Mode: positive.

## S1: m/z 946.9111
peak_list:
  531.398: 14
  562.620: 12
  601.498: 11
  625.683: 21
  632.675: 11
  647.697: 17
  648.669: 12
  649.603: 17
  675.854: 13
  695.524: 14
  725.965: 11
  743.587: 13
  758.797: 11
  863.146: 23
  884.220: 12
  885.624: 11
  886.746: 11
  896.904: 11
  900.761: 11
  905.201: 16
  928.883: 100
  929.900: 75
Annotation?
Ion formula probably C61H120NO5+. Retention 73.8 min.

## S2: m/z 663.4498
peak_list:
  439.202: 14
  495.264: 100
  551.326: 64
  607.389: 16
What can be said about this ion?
Likely Tris(2,4-di-tert-butylphenyl)phosphate, CC(C)(C)c1ccc(OP(=O)(Oc2ccc(C(C)(C)C)cc2C(C)(C)C)Oc2ccc(C(C)(C)C)cc2C(C)(C)C)c(C(C)(C)C)c1 (C42H63O4P, [M+H]+). Class: Organic phosphoric acids and derivatives. (p = 0.80). Retention 73.2 min.
Peaks: 607.389 C38H56O4P+ loss of C4H8; 551.326 C34H48O4P+ loss of C8H16; 495.264 C30H40O4P+ loss of C12H24; 439.202 C26H32O4P+
Chance of each structure for C42H63O4P [M+H]+: Tris(2,4-di-tert-butylphenyl)phosphate, CC(C)(C)c1ccc(OP(=O)(Oc2ccc(C(C)(C)C)cc2C(C)(C)C)Oc2ccc(C(C)(C)C)cc2C(C)(C)C)c(C(C)(C)C)c1 (0.80); tris(3,5-ditert-butylphenyl) phosphate, CC(C)(C)c1cc(OP(=O)(Oc2cc(C(C)(C)C)cc(C(C)(C)C)c2)Oc2cc(C(C)(C)C)cc(C(C)(C)C)c2)cc(C(C)(C)C)c1 (0.04); not listed (0.16)

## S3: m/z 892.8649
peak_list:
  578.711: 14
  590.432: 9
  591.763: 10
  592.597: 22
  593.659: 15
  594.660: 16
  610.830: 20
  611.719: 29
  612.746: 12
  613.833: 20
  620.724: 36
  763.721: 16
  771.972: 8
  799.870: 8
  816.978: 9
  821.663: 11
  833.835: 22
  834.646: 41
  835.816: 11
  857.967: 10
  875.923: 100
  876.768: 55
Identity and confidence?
Ion formula probably C57H114NO5+. Retention 73.3 min.

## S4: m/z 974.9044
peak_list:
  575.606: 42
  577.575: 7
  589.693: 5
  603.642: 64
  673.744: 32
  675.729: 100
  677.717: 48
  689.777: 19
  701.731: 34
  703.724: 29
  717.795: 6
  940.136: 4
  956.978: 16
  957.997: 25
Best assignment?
Ion formula probably C62H120NO6+. Retention 73.3 min.

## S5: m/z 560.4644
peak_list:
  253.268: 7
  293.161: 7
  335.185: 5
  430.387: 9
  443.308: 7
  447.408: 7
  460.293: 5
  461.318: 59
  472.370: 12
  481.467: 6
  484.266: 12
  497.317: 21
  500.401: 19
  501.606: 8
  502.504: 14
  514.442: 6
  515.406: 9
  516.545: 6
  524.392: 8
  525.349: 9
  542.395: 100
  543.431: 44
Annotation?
Ion formula C35H62NO4+; adduct and structure open. This scan alone may not settle the call. Much of the strong signal is not assigned to this ion. Retention 73.8 min.

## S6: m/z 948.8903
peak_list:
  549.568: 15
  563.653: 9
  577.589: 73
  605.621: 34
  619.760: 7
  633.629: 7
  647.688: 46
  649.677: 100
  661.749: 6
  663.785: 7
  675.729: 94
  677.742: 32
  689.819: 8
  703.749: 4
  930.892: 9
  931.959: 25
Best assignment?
Ion formula C60H118NO6+; adduct and structure open. Retention 73.1 min.

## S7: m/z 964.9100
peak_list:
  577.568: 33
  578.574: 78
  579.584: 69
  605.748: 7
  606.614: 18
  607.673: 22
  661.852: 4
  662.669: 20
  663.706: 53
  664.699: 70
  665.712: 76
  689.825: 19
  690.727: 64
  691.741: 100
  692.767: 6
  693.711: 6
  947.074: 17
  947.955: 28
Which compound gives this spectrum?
Ion formula probably C61H120NO6+. The selected precursor is its M+2 isotope peak. Retention 73.4 min.

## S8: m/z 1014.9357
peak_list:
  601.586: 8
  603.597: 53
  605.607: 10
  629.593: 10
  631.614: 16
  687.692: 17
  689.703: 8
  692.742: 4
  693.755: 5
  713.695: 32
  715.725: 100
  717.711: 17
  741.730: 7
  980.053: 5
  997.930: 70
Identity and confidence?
Ion formula C65H124NO6+; adduct and structure open. This scan alone may not settle the call. Retention 73.4 min.

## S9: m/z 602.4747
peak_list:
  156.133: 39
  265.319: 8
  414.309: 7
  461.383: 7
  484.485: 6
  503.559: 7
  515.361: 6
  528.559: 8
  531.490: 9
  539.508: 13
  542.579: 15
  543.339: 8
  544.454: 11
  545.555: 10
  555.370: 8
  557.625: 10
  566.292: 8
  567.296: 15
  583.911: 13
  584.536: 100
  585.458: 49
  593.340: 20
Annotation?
Ion formula probably C37H64NO5+. This scan alone may not settle the call. Much of the strong signal is not assigned to this ion. Retention 73.8 min.

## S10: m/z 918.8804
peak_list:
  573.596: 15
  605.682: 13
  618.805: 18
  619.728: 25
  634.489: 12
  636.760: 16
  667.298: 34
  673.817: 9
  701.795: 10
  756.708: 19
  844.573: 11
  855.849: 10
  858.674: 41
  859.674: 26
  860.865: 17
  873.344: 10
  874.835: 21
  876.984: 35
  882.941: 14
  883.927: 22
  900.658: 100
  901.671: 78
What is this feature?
Ion formula probably C59H116NO5+. This scan alone may not settle the call. Retention 73.2 min.

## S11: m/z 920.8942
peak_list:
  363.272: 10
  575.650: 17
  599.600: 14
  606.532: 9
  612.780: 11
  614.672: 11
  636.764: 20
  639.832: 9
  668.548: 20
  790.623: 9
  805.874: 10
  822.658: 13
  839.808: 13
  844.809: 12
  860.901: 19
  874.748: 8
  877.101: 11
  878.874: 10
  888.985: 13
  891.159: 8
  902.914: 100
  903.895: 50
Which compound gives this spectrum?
Ion formula probably C59H118NO5+. Retention 74.0 min.

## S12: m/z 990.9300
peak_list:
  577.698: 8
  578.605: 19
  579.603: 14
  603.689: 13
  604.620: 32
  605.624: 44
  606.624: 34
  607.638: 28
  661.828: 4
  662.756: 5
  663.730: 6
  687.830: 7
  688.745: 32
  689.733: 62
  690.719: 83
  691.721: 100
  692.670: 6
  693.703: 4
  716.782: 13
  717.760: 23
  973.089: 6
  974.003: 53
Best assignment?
Ion formula probably C63H122NO6+. The selected precursor is its M+2 isotope peak. Retention 73.4 min.

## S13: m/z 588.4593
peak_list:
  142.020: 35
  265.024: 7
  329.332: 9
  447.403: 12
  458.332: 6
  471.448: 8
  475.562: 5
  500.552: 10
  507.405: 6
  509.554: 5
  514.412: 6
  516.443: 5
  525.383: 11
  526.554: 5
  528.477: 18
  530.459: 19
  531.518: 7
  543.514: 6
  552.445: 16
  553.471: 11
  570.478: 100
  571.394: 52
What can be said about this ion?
Ion formula probably C36H62NO5+. This scan alone may not settle the call. Retention 73.8 min.

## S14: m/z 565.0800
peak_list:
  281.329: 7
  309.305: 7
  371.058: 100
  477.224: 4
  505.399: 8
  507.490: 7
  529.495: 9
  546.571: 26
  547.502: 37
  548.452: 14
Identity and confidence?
Ion formula probably C16H27N2O16P2+. Retention 73.8 min.

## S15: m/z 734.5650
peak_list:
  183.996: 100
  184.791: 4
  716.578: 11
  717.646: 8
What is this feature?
Ion formula probably C40H81NO8P+. This scan alone may not settle the call. Retention 73.6 min.

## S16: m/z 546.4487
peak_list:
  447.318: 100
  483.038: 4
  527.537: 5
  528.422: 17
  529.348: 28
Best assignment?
Ion formula probably C34H60NO4+. This scan alone may not settle the call. Much of the strong signal is not assigned to this ion. Retention 73.1 min.

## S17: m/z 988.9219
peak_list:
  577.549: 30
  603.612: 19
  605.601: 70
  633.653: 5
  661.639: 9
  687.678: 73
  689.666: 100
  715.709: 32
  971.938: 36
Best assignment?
Ion formula probably C63H122NO6+. Retention 73.3 min.

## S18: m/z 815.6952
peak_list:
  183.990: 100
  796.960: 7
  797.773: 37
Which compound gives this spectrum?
Ion formula probably C47H96N2O6P+. Retention 73.7 min.

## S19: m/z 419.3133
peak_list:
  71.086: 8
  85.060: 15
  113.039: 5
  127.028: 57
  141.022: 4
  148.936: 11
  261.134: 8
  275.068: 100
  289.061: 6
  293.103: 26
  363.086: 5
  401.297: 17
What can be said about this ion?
Ion formula probably C26H43O4+. Much of the strong signal is not assigned to this ion. Retention 73.6 min.

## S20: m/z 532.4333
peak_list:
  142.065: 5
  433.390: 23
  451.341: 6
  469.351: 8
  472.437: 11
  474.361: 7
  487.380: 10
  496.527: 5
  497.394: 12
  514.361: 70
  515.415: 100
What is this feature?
Ion formula probably C33H58NO4+. Much of the strong signal is not assigned to this ion. Retention 73.6 min.

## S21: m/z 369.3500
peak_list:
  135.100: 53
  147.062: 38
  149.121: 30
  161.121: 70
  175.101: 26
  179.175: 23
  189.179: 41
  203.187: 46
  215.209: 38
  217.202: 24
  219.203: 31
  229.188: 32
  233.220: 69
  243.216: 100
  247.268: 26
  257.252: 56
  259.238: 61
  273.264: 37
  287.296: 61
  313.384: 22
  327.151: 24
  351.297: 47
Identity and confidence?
Ion formula C27H45+; adduct and structure open. This scan alone may not settle the call. Much of the strong signal is not assigned to this ion. Retention 73.7 min.

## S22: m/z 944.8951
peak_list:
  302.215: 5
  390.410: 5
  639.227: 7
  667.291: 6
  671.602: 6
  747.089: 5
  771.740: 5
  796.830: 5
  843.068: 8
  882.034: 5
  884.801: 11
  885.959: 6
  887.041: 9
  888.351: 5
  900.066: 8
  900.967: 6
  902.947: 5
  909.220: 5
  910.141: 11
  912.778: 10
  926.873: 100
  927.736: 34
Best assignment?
Ion formula probably C61H118NO5+. This scan alone may not settle the call. Retention 73.4 min.

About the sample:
Organism: Mus musculus
Mass spectrometer: LTQ Orbitrap Velos
Study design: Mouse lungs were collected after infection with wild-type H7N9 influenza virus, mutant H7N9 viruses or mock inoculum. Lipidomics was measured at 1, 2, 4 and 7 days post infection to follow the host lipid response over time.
Time: 4 days
Method: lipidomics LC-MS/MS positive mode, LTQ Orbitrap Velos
Material: lung
Study: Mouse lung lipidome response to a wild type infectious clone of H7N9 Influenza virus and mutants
